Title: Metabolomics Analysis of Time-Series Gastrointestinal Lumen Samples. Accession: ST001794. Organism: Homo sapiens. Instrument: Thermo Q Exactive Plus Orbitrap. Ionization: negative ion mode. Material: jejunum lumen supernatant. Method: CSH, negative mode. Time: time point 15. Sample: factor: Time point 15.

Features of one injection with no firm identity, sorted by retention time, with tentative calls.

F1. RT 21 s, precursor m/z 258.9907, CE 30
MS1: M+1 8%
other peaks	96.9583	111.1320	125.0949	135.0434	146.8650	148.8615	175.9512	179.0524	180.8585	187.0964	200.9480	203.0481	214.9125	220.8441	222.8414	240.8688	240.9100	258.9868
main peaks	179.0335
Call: Likely formula C9H8O7S ([M-H]-, ion C9H7O7S-). This scan alone may not settle the call. Estimated probability 0.93.
Annotated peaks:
- 179.0335: C9H7O4-
- 135.0434: C8H7O2-

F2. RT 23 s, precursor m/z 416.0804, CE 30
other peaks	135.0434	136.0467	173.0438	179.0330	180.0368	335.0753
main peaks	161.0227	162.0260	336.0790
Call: Best ion formula, uncertain: C16H18NO12-. This scan alone may not settle the call. The spectrum may be mixed.

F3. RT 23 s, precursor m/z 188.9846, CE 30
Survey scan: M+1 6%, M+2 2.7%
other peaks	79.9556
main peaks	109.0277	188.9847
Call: Best ion formula, uncertain: C6H5O5S-. This spectrum alone may not be enough to confirm it. Much of the strong signal is not assigned to this ion.

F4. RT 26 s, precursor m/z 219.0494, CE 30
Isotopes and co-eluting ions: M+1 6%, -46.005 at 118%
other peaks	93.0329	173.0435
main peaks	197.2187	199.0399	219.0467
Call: Best ion formula, uncertain: C8H11O7-. This ion alone may not settle the call. Much of the strong signal is not assigned to this ion.

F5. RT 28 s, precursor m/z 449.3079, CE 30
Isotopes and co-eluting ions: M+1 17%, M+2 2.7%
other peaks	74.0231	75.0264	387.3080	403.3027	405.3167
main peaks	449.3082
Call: The ion is C26H42NO5-. The selected precursor is its M+1 isotope peak.

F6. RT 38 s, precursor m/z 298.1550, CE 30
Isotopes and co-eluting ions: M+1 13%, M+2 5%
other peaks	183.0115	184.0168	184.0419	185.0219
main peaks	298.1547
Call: The ion is C16H25O3S-. The selected precursor is its M+1 isotope peak.

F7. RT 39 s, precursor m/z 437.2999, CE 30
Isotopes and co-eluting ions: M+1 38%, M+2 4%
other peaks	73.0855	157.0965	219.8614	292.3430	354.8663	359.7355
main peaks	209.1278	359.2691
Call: Formula candidates: C24H41N2O5-, score 0.54. The first would be C24H42N2O5 as [M-H]-. Under C24H41N2O5-: main product ions: 359.2691 C22H35N2O2-, 209.1278 C11H17N2O2-, 157.0965 C7H13N2O2-.

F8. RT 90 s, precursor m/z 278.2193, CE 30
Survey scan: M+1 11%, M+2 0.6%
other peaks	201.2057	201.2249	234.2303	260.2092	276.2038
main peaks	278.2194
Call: Best ion formula, uncertain: C18H29O2-. The selected precursor is its M+1 isotope peak.

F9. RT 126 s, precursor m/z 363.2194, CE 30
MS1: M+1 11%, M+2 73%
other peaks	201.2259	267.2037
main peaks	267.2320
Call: Formula candidates: C18H35O5S-, score 0.25.

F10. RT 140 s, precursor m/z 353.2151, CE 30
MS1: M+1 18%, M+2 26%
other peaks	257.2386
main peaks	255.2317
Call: Best ion formula, uncertain: C20H31O5-. The selected precursor is its M+2 isotope peak.

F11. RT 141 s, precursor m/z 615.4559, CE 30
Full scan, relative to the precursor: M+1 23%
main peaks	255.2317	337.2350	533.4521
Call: Formula candidates: C33H63N2O8-, score 0.50. The first would be C33H64N2O8 as [M-H]-. Under C33H63N2O8-: fragments: 533.4521 C29H61N2O6-, 337.2350 C20H33O4-, 255.2317 C16H31O2-.

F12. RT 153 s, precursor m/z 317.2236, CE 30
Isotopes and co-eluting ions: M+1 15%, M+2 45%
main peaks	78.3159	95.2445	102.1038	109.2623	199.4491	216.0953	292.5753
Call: Best ion formula, uncertain: C18H34ClO2-. This ion alone may not settle the call. Much of the strong signal is not assigned to this ion.

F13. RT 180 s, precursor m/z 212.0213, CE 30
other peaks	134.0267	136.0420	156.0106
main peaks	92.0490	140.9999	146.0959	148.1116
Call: No annotation. The spectrum may be mixed.

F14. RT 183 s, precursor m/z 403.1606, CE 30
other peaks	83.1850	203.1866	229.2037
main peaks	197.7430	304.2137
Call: Best ion formula, uncertain: C19H23N4O6-. Much of the strong signal is not assigned to this ion. The spectrum may be mixed.

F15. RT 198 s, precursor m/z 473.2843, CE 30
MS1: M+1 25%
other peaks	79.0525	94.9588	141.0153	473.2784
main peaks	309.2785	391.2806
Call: Formula candidates: C23H41N2O8-, score 0.46.

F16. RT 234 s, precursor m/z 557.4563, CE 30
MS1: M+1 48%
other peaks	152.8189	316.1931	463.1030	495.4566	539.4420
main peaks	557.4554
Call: Best ion formula, uncertain: C36H61O4-. Likely class: Fatty Acyls. Estimated probability 0.88.
Ranked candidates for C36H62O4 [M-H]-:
- 24% CCCCCC1C=CC2C(C=CC(CCCCCCCC(=O)O)C2CCCCCCCC(=O)O)C1CCCCC
- 10% CCCCCC=CCC1C(CCCCCC)C=CC(CCCCCCCC(=O)O)C12CCCCCCC2C(=O)O
- 7% CCCCCC1C=C2C(C=CC(CCCCCCCC(=O)O)C2CCCCCCCC(=O)O)CC1CCCCC
- 7% CCCCCCC1C=CC2(CCCCCCC2C(=O)O)C(C=CCCCCCCCC(=O)O)C1CCCCCC
- 5% CCCCCC=CC1C(CCCCC)C=CC(CCCCCCCCC(=O)O)C12CCCCCCCC2C(=O)O
- 47% something else
Annotated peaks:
- 557.4554: C36H61O4- precursor
- 539.4420: C36H59O3-
- 495.4566: C35H59O-
